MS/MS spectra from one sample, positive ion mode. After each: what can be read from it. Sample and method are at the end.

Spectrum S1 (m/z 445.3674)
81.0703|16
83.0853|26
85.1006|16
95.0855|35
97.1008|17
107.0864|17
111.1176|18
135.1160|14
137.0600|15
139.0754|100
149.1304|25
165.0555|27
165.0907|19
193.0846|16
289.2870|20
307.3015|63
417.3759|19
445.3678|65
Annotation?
Ion formula probably C29H49O3+. This scan alone may not settle the call. RT = 486 s.
Peak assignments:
m/z 445.3678 C29H49O3+ (precursor)
m/z 165.0907 C10H13O2+
m/z 139.0754 C8H11O2+
m/z 137.0600 C8H9O2+
m/z 135.1160 C10H15+
m/z 111.1176 C8H15+
m/z 97.1008 C7H13+
m/z 95.0855 C7H11+
m/z 85.1006 C6H13+
m/z 83.0853 C6H11+
m/z 81.0703 C6H9+

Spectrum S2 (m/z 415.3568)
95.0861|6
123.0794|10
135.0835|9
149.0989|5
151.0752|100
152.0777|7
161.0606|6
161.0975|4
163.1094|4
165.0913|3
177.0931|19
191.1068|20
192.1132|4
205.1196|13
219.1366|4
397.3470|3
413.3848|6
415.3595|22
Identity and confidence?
Ion formula probably C28H47O2+. This scan alone may not settle the call. RT = 487 s.
Peak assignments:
m/z 415.3595 C28H47O2+ (precursor)
m/z 191.1068 C12H15O2+
m/z 151.0752 C9H11O2+
m/z 123.0794 C8H11O+
m/z 95.0861 C7H11+
Possible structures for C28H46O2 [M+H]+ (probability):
CC(C)=CCCC(C)CCCC(C)CCCC1(C)CCc2cc(O)c(C)c(C)c2O1 (0.10)
CC(=CCCC(C)CCCC1(C)CCc2cc(O)c(C)c(C)c2O1)CCCC(C)C (0.08)
CC(=CCCC1(C)CCc2cc(O)c(C)c(C)c2O1)CCCC(C)CCCC(C)C (0.08)
CC(=CCCC(C)CCCC1(C)CCc2c(C)c(O)cc(C)c2O1)CCCC(C)C (0.07)
CC(C)=CCCC(C)CCCC(C)CCCC1(C)CCc2c(C)c(O)cc(C)c2O1 (0.07)
not listed (0.60)

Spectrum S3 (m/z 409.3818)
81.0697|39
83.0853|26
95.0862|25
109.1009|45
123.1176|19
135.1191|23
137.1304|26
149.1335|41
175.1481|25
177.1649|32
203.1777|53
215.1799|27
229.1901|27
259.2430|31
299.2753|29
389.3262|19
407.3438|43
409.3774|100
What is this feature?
By mass alone: 109.1009 C8H13+, 83.0853 C6H11+, 81.0697 C6H9+. No formula scored well. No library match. RT = 487 s

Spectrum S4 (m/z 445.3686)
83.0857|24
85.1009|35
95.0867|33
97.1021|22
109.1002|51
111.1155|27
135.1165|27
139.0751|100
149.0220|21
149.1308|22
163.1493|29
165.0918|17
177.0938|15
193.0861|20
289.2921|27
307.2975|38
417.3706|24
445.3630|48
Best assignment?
Composition C29H49O3+; not identified further. This scan alone may not settle the call. RT = 487 s.
Peak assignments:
m/z 445.3630 C29H49O3+ (precursor)
m/z 417.3706 C28H49O2+ (loss of CO)
m/z 193.0861 C11H13O3+
m/z 139.0751 C8H11O2+
m/z 135.1165 C10H15+
m/z 109.1002 C8H13+
m/z 85.1009 C6H13+
m/z 83.0857 C6H11+
Possible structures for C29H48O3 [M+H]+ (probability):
CC(=O)Oc1cc(C)c2c(c1)CCC(C)(CCCC(C)CCCC(C)CCCC(C)C)O2 (0.06)
CCCCCCCCCCCCCCCCCCC=CC(=O)c1ccc(OC)c(OC)c1 (in silico) (0.04)
not listed (0.90)

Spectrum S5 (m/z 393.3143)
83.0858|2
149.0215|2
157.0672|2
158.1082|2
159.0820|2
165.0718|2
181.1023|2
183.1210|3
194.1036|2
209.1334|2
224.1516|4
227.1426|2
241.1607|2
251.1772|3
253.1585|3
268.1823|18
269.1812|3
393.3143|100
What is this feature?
Ion C28H41O+, likely [M+H]+ of C28H40O; structure open. This scan alone may not settle the call. RT = 490 s.
Peak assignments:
m/z 393.3143 C28H41O+ (precursor)
m/z 268.1823 C19H24O+•
m/z 253.1585 C18H21O+ (loss of C10H20)
m/z 227.1426 C16H19O+ (loss of C12H22)
m/z 83.0858 C6H11+
Possible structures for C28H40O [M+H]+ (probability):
ergosta-4,6,8,22-tetraen-3-one, CC(C)C(C)C=CC(C)C1CCC2C3=C(CCC21C)C1(C)CCC(=O)C=C1C=C3 (0.30)
Cc1c2c(cc3c1CCC1(C)C3CCC1C(C)C=CC(C)C(C)C)CCC(=O)C2 (in silico) (0.03)
not listed (0.67)

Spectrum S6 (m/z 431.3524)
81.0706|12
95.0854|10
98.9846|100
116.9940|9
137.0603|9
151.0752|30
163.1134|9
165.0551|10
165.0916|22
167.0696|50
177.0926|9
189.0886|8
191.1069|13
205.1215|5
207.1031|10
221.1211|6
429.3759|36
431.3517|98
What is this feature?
Ion formula probably C28H47O3+. This scan alone may not settle the call. RT = 492 s.
Peak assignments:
m/z 431.3517 C28H47O3+ (precursor)
m/z 205.1215 C13H17O2+
m/z 191.1069 C12H15O2+
m/z 167.0696 C9H11O3+
m/z 165.0916 C10H13O2+
m/z 165.0551 C9H9O3+
m/z 151.0752 C9H11O2+
m/z 137.0603 C8H9O2+
m/z 95.0854 C7H11+
m/z 81.0706 C6H9+

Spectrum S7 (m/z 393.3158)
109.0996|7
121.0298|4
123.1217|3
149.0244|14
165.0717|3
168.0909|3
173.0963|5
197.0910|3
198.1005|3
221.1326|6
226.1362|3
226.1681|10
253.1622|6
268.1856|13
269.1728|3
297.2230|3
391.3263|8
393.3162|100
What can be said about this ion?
Ion formula probably C28H41O+. This scan alone may not settle the call. RT = 492 s

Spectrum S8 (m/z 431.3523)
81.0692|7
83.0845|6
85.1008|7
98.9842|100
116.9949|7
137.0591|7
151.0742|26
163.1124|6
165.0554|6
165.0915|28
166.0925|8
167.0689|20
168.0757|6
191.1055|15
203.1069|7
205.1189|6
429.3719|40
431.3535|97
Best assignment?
Ion formula probably C28H47O3+. This scan alone may not settle the call. RT = 493 s

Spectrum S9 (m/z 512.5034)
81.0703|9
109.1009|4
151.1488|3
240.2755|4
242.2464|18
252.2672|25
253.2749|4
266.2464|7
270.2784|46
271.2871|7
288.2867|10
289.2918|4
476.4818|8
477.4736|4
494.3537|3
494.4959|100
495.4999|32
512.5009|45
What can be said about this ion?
Composition C32H66NO3+; not identified further. RT = 493 s

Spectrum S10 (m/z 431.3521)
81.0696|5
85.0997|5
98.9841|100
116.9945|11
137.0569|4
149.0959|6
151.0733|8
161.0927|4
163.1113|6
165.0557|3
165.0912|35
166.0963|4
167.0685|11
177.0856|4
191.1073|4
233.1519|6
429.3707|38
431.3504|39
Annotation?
Ion formula probably C28H47O3+. This scan alone may not settle the call. Much of the strong signal is not assigned to this ion. RT = 494 s

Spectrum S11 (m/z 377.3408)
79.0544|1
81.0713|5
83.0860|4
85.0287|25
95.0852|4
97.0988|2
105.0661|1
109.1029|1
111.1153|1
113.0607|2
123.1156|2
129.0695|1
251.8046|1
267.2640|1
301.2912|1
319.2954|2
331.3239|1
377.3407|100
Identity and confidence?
Ion C25H45O2+, likely [M+H]+ of C25H44O2; structure open. RT = 494 s.
Peak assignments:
m/z 377.3407 C25H45O2+ (precursor)
m/z 95.0852 C7H11+
m/z 85.0287 C4H5O2+
m/z 83.0860 C6H11+
Possible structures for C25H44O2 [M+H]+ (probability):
6-methyl-2-[(Z)-nonadec-10-enyl]-2,3-dihydropyran-4-one, CCCCCCCCC=CCCCCCCCCCC1CC(=O)C=C(C)O1 (0.21)
6-methyl-2-[(E)-nonadec-2-enyl]-2,3-dihydropyran-4-one, CCCCCCCCCCCCCCCCC=CCC1CC(=O)C=C(C)O1 (0.08)
6-methyl-2-nonadec-1-en-10-yl-2,3-dihydropyran-4-one, C=CCCCCCCCC(CCCCCCCCC)C1CC(=O)C=C(C)O1 (0.04)
6-methyl-2-nonadec-1-enyl-2,3-dihydropyran-4-one, CCCCCCCCCCCCCCCCCC=CC1CC(=O)C=C(C)O1 (0.04)
not listed (0.63)

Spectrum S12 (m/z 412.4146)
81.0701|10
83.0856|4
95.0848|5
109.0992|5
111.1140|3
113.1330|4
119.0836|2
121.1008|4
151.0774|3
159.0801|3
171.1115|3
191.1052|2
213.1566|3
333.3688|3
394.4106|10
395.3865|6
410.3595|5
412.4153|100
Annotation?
Ion formula probably C26H54NO2+. RT = 495 s

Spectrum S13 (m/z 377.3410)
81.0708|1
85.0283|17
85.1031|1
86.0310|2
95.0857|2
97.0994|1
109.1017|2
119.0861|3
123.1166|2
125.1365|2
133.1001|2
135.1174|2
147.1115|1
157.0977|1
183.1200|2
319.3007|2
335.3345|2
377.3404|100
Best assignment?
Ion formula probably C25H45O2+. RT = 495 s.
Peak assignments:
m/z 377.3404 C25H45O2+ (precursor)
m/z 135.1174 C10H15+
m/z 133.1001 C10H13+
m/z 123.1166 C9H15+
m/z 119.0861 C9H11+
m/z 109.1017 C8H13+
m/z 95.0857 C7H11+
m/z 85.0283 C4H5O2+
Possible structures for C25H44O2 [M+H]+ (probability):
6-methyl-2-nonadec-1-en-10-yl-2,3-dihydropyran-4-one, C=CCCCCCCCC(CCCCCCCCC)C1CC(=O)C=C(C)O1 (0.06)
6-methyl-2-[(Z)-nonadec-10-enyl]-2,3-dihydropyran-4-one, CCCCCCCCC=CCCCCCCCCCC1CC(=O)C=C(C)O1 (0.06)
6-methyl-2-[(E)-nonadec-2-enyl]-2,3-dihydropyran-4-one, CCCCCCCCCCCCCCCCC=CCC1CC(=O)C=C(C)O1 (0.05)
6-methyl-2-nonadec-1-enyl-2,3-dihydropyran-4-one, CCCCCCCCCCCCCCCCCC=CC1CC(=O)C=C(C)O1 (0.05)
not listed (0.78)

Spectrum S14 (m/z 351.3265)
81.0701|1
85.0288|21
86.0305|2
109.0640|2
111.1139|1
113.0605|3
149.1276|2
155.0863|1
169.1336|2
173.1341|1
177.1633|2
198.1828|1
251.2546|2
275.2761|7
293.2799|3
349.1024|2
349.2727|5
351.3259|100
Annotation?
By mass alone: 149.1276 C6H17N2O2+, 85.0288 C4H5O2+, 81.0701 C6H9+. No formula scored well. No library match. RT = 495 s

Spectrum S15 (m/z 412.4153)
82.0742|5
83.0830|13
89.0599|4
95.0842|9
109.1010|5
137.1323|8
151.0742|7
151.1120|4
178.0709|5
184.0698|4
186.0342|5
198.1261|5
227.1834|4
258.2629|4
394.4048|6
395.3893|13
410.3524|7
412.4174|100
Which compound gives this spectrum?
Precursor loses NH3 to 395.3893, H2O to 394.4048. By mass alone: 151.1120 C10H15O+, 137.1323 C10H17+, 109.1010 C8H13+, 89.0599 C4H9O2+. Often a marker: 89.0599 (polyethylene glycol unit); isomers are possible. No formula scored well. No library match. RT = 495 s

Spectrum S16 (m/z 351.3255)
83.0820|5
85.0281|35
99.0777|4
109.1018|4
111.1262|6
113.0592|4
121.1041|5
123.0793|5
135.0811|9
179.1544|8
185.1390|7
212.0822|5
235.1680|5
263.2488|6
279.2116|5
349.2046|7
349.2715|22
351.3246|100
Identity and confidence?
By mass alone: 85.0281 C4H5O2+. No formula scored well. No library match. RT = 496 s

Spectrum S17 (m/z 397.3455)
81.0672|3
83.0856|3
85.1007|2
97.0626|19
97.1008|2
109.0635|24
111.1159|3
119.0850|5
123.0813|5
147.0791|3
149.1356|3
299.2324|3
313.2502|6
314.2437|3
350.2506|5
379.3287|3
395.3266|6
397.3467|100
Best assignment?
Composition C28H45O+; not identified further. This scan alone may not settle the call. RT = 497 s

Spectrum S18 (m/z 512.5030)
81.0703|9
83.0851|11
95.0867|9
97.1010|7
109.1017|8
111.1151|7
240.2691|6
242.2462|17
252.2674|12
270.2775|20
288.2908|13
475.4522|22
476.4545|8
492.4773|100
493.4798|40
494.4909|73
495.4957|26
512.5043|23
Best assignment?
Composition C32H66NO3+; not identified further. RT = 499 s

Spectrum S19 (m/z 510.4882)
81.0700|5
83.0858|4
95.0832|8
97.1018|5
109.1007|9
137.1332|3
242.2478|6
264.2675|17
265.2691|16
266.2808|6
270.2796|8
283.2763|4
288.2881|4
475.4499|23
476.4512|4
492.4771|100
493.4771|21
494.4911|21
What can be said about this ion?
A weak lead: Cer 32:1;O2, C32H63NO3, [M+H]+. RT = 500 s.
Peak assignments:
m/z 492.4771 C32H62NO2+ (loss of H2O)
m/z 475.4499 C32H59O2+ (loss of H2O + NH3)
m/z 288.2881 C17H38NO2+
m/z 270.2796 C17H36NO+
m/z 264.2675 C18H34N+
m/z 242.2478 C15H32NO+
m/z 109.1007 C8H13+
m/z 97.1018 C7H13+
m/z 83.0858 C6H11+
m/z 81.0700 C6H9+

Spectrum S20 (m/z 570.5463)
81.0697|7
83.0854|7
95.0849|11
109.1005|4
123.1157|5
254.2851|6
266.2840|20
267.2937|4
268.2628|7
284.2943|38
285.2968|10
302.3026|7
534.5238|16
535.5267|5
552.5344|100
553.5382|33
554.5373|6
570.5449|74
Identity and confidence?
A weak lead: Cer 35:0;O3, C35H71NO4, [M+H]+. RT = 501 s.
Peak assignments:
m/z 570.5449 C35H72NO4+ (precursor)
m/z 552.5344 C35H70NO3+ (loss of H2O)
m/z 534.5238 C35H68NO2+ (loss of 2 H2O)
m/z 284.2943 C18H38NO+
m/z 268.2628 C17H34NO+
m/z 266.2840 C18H36N+
m/z 123.1157 C9H15+
m/z 109.1005 C8H13+
m/z 95.0849 C7H11+
m/z 83.0854 C6H11+
m/z 81.0697 C6H9+

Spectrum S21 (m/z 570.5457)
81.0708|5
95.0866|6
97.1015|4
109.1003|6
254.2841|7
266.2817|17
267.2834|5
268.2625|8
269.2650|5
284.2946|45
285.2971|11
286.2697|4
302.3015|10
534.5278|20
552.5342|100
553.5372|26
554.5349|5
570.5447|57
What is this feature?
Ion formula probably C35H72NO4+. This scan alone may not settle the call. RT = 502 s.
Peak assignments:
m/z 570.5447 C35H72NO4+ (precursor)
m/z 552.5342 C35H70NO3+ (loss of H2O)
m/z 284.2946 C18H38NO+
m/z 268.2625 C17H34NO+
m/z 254.2841 C17H36N+
m/z 109.1003 C8H13+

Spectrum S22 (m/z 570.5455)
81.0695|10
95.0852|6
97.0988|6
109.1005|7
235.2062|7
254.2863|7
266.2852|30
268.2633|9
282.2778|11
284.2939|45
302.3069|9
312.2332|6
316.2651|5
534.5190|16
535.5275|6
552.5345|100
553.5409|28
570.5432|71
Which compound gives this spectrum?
A weak lead: Cer 35:0;O3, C35H71NO4, [M+H]+. RT = 502 s.
Peak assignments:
m/z 570.5432 C35H72NO4+ (precursor)
m/z 552.5345 C35H70NO3+ (loss of H2O)
m/z 284.2939 C18H38NO+
m/z 282.2778 C18H36NO+
m/z 268.2633 C17H34NO+
m/z 235.2062 C16H27O+
m/z 109.1005 C8H13+
m/z 95.0852 C7H11+
m/z 81.0695 C6H9+

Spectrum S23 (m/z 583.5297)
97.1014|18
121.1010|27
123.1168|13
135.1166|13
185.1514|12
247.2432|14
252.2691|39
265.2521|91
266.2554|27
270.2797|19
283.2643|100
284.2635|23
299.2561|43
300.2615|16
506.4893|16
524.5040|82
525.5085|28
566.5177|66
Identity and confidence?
Ion C36H71O5+, likely [M+H]+ of C36H70O5; structure open. RT = 505 s

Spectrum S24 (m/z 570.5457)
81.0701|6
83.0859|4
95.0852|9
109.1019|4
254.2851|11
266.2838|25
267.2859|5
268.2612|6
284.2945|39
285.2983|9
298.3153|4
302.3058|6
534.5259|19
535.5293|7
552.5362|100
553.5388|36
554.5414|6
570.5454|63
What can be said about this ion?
A weak lead: Cer 35:0;O3, C35H71NO4, [M+H]+. RT = 506 s.
Peak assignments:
m/z 570.5454 C35H72NO4+ (precursor)
m/z 552.5362 C35H70NO3+ (loss of H2O)
m/z 534.5259 C35H68NO2+ (loss of 2 H2O)
m/z 302.3058 C18H40NO2+
m/z 284.2945 C18H38NO+
m/z 266.2838 C18H36N+
m/z 109.1019 C8H13+
m/z 95.0852 C7H11+
m/z 83.0859 C6H11+
m/z 81.0701 C6H9+

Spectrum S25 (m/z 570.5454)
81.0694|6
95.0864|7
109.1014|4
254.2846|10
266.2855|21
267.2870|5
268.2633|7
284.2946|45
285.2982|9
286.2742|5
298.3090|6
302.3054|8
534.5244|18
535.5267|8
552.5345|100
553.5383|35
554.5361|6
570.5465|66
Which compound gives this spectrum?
A weak lead: Cer 35:0;O3, C35H71NO4, [M+H]+. RT = 507 s.
Peak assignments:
m/z 570.5465 C35H72NO4+ (precursor)
m/z 552.5345 C35H70NO3+ (loss of H2O)
m/z 534.5244 C35H68NO2+ (loss of 2 H2O)
m/z 302.3054 C18H40NO2+
m/z 298.3090 C19H40NO+
m/z 286.2742 C17H36NO2+
m/z 284.2946 C18H38NO+
m/z 268.2633 C17H34NO+
m/z 254.2846 C17H36N+
m/z 95.0864 C7H11+
m/z 81.0694 C6H9+

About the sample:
Species: Homo sapiens
MS platform: maXis
Material: feces (swab extract)
Extract: 90% ethanol
Project: AMG 500 09202016
